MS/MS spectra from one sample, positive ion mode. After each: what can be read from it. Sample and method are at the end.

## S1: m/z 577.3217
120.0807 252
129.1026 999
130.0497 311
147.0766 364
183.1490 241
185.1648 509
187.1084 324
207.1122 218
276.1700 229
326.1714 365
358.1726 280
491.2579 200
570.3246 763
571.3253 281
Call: Fragments with one fitting formula: 130.0497 C5H8NO3+. Elutes at 4.9 min.

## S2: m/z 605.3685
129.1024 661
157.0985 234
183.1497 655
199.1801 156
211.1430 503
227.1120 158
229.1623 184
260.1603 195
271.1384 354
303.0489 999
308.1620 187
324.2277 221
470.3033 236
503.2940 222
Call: Unassigned. Elutes at 5.2 min.

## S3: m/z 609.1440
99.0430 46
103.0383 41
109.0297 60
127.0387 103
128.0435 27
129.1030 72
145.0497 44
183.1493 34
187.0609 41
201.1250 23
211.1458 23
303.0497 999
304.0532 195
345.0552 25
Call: [M+H]+ of C27H28O16; a weak lead is CC(O)(CC(=O)O)CC(=O)OCC1OC(Oc2c(-c3ccc(O)c(O)c3)oc3cc(O)cc(O)c3c2=O)C(O)C(O)C1O or something close to it. Elutes at 5.2 min.
Candidates for C27H28O16 [M+H]+, with the chance of each: 35% CC(O)(CC(=O)O)CC(=O)OCC1OC(Oc2c(-c3ccc(O)c(O)c3)oc3cc(O)cc(O)c3c2=O)C(O)C(O)C1O | 65% something else
Annotated peaks: 99.0430 = C5H7O2+ | 103.0383 = C4H7O3+ | 109.0297 = C6H5O2+ | 127.0387 = C6H7O3+ | 145.0497 = C6H9O4+ | 187.0609 = C8H11O5+ | 303.0497 = C15H11O7+

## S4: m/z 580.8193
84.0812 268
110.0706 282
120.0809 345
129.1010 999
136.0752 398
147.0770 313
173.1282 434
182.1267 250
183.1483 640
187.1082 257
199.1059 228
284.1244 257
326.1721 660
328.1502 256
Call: Fragments with one fitting formula: 84.0812 C5H10N+. Often a marker: 84.0812 (lysine or pipecolate immonium); isomers are possible. Elutes at 4.9 min.

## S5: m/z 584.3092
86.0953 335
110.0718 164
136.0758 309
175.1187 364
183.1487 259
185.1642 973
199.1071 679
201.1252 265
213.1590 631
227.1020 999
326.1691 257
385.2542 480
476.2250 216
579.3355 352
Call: Fragments with one fitting formula: 86.0953 C5H12N+. Often a marker: 86.0953 (leucine or isoleucine immonium); isomers are possible. Elutes at 5.1 min.

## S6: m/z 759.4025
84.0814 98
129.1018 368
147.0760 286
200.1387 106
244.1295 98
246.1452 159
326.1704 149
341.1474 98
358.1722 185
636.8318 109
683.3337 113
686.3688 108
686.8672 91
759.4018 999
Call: Fragments with one fitting formula: 147.0760 C5H11N2O3+, 84.0814 C5H10N+. Often a marker: 84.0814 (lysine or pipecolate immonium); isomers are possible. Elutes at 4.8 min.

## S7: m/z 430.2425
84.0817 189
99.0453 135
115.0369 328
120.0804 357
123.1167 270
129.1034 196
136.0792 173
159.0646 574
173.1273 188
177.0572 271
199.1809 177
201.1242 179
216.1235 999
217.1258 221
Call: [M+H]+ of C21H35NO8, probably COC(=O)CCC(=O)OCCN1C(C)(C)CC(OC(=O)CCC(=O)OC)CC1(C)C. A better scan would help confirm this. Elutes at 5.1 min.
Candidates for C21H35NO8 [M+H]+, with the chance of each: 71% COC(=O)CCC(=O)OCCN1C(C)(C)CC(OC(=O)CCC(=O)OC)CC1(C)C | 29% something else
Annotated peaks: 84.0817 = C5H10N+ tetrahydropyridinium (piperidine type) | 99.0453 = C5H7O2+ | 123.1167 = C9H15+ | 159.0646 = C7H11O4+ | 177.0572 = C13H7N+• | 216.1235 = C10H18NO4+

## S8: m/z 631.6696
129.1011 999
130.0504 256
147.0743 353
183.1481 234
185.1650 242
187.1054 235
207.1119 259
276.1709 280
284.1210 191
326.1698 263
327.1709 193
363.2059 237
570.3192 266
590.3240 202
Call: Fragments with one fitting formula: 130.0504 C5H8NO3+. Elutes at 5.0 min.

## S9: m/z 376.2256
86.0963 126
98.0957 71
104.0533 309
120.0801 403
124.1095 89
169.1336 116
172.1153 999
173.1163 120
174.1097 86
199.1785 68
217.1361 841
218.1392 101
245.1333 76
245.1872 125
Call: Ion formula probably C17H34N3O4S+. Elutes at 5.1 min.
Candidates for C17H33N3O4S [M+H]+, with the chance of each: 8% Met-Leu-Leu, CSCCC(N)C(=O)NC(CC(C)C)C(=O)NC(CC(C)C)C(=O)O | 6% Met-Ile-Leu, CCC(C)C(NC(=O)C(N)CCSC)C(=O)NC(CC(C)C)C(=O)O | 86% something else
Annotated peaks: 86.0963 = C5H12N+ | 98.0957 = C6H12N+ | 104.0533 = C4H10NS+ | 169.1336 = C9H17N2O+ | 172.1153 = C9H18NS+ | 217.1361 = C10H21N2OS+ | 245.1333 = C11H21N2O2S+ | 245.1872 = C12H25N2O3+

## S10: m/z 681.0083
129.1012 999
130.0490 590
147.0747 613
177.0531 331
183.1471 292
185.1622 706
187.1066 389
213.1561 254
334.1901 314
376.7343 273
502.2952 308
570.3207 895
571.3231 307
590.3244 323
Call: Not annotated. Elutes at 5.0 min.

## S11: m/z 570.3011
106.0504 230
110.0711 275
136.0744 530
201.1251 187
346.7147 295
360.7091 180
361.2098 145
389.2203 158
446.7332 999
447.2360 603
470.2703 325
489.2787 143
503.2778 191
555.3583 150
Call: Fragments with one fitting formula: 106.0504 C3H8NO3+. Elutes at 5.2 min.

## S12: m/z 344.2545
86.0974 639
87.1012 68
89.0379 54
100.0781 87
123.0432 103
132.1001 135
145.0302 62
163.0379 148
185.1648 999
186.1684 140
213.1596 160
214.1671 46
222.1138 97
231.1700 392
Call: Likely formula C17H33N3O4 ([M+H]+, ion C17H34N3O4+). Class: Polypeptides. Elutes at 4.9 min.
Annotated peaks: 86.0974 = C5H12N+ | 89.0379 = C7H5+ | 123.0432 = C7H7O2+ | 185.1648 = C10H21N2O+ | 213.1596 = C11H21N2O2+ | 231.1700 = C11H23N2O3+

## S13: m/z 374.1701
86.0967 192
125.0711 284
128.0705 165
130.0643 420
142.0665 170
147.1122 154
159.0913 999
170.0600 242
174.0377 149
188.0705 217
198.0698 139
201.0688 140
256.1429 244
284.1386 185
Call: Fragments with one fitting formula: 159.0913 C10H11N2+, 147.1122 C6H15N2O2+, 86.0967 C5H12N+. Often a marker: 159.0913 (tryptophan immonium), 86.0967 (leucine or isoleucine immonium); isomers are possible. Elutes at 4.9 min.

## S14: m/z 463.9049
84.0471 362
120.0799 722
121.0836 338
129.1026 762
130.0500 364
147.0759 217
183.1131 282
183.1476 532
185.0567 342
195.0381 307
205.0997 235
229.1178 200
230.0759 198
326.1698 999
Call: Fragments with one fitting formula: 147.0759 C5H11N2O3+, 130.0500 C5H8NO3+. Elutes at 5.1 min.

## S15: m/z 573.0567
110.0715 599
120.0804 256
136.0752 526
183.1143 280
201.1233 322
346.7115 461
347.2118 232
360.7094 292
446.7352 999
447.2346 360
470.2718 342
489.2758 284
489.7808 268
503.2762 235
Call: No confident match or formula. Elutes at 5.2 min.

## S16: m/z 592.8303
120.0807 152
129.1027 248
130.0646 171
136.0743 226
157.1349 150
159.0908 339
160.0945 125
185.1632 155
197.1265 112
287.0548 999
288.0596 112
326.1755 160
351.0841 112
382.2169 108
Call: Fragments with one fitting formula: 157.1349 C8H17N2O+. Elutes at 5.2 min.

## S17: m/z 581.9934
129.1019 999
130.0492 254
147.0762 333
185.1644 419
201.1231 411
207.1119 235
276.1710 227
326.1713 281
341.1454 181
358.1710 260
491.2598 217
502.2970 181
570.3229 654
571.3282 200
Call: Fragments with one fitting formula: 147.0762 C5H11N2O3+. Elutes at 5.1 min.

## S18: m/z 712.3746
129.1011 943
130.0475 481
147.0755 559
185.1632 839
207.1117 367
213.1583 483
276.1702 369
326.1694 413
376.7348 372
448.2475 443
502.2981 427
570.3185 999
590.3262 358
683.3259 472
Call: Fragments with one fitting formula: 147.0755 C5H11N2O3+. Elutes at 5.0 min.

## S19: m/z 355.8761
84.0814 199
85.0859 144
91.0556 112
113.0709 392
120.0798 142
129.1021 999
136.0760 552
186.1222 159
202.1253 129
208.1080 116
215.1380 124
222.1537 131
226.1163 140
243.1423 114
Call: Fragments with one fitting formula: 113.0709 C5H9N2O+, 84.0814 C5H10N+. Often a marker: 84.0814 (lysine or pipecolate immonium); isomers are possible. Elutes at 5.0 min.

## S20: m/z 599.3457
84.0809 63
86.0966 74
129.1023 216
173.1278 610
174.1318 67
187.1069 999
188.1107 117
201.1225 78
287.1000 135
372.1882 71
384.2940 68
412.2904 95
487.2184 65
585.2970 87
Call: Fragments with one fitting formula: 86.0966 C5H12N+, 84.0809 C5H10N+. Elutes at 5.2 min.

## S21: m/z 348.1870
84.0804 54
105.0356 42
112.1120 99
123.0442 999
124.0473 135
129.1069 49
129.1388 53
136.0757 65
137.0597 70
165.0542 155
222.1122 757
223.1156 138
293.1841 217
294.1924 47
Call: Fragments with one fitting formula: 129.1388 C7H17N2+, 112.1120 C7H14N+, 84.0804 C5H10N+. Elutes at 4.9 min.

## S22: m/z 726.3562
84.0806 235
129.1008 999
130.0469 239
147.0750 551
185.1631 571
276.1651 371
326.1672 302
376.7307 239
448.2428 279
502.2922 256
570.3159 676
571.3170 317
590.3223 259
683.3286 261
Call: Fragments with one fitting formula: 84.0806 C5H10N+. Often a marker: 84.0806 (lysine or pipecolate immonium); isomers are possible. Elutes at 5.0 min.

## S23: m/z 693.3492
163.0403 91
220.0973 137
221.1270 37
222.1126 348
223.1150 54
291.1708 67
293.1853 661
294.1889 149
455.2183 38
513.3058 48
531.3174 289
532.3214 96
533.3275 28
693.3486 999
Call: [M+H]+ of C37H48N4O9, probably O=C(C=Cc1ccc(O)c(O)c1)NCCCN(CCCCNCCCNC(=O)CCc1ccc(O)c(O)c1)C(=O)CCc1ccc(O)c(O)c1. Elutes at 4.9 min.
Candidates for C37H48N4O9 [M+H]+, with the chance of each: 73% O=C(C=Cc1ccc(O)c(O)c1)NCCCN(CCCCNCCCNC(=O)CCc1ccc(O)c(O)c1)C(=O)CCc1ccc(O)c(O)c1 | 27% something else
Annotated peaks: 163.0403 = C9H7O3+ caffeoyl acylium | 220.0973 = C12H14NO3+ | 221.1270 = C12H17N2O2+ | 222.1126 = C12H16NO3+ | 291.1708 = C16H23N2O3+ | 293.1853 = C16H25N2O3+ | 455.2183 = C25H31N2O6+ | 531.3174 = C28H43N4O6+ | 693.3486 = precursor

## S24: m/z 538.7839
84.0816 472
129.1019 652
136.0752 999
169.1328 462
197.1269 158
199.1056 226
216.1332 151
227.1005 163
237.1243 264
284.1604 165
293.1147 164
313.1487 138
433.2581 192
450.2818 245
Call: Fragments with one fitting formula: 84.0816 C5H10N+. Often a marker: 84.0816 (lysine or pipecolate immonium); isomers are possible. Elutes at 4.8 min.

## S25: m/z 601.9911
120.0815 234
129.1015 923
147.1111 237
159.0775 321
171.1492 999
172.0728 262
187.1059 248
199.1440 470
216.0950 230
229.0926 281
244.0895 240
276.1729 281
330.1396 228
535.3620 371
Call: Not annotated. Elutes at 4.9 min.

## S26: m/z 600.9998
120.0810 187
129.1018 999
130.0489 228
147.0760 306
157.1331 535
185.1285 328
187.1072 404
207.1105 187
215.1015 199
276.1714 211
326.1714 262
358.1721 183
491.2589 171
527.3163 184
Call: Fragments with one fitting formula: 147.0760 C5H11N2O3+. Elutes at 5.1 min.

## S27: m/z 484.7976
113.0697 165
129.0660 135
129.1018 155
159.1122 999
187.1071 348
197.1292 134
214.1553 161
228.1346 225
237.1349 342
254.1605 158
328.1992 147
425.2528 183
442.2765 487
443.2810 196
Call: Not annotated. Elutes at 4.9 min.

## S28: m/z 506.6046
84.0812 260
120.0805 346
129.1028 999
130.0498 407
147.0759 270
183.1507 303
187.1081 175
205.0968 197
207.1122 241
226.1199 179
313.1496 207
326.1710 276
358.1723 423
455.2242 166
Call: Fragments with one fitting formula: 147.0759 C5H11N2O3+, 130.0498 C5H8NO3+, 84.0812 C5H10N+. Often a marker: 84.0812 (lysine or pipecolate immonium); isomers are possible. Elutes at 4.9 min.

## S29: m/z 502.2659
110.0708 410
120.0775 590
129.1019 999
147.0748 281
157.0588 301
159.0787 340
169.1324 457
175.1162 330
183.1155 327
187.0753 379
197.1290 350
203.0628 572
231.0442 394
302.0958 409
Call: No confident match or formula. Elutes at 4.8 min.

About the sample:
Organism: Solanum tuberosum
Acquired on: maXis Impact
Study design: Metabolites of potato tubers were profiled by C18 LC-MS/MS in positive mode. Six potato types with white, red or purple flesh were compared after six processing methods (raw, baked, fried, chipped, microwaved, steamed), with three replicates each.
Flesh color: White
Material: potato tuber
Method: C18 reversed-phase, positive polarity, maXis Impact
Treatment: Microwaved
Strain: Atlantic
Study: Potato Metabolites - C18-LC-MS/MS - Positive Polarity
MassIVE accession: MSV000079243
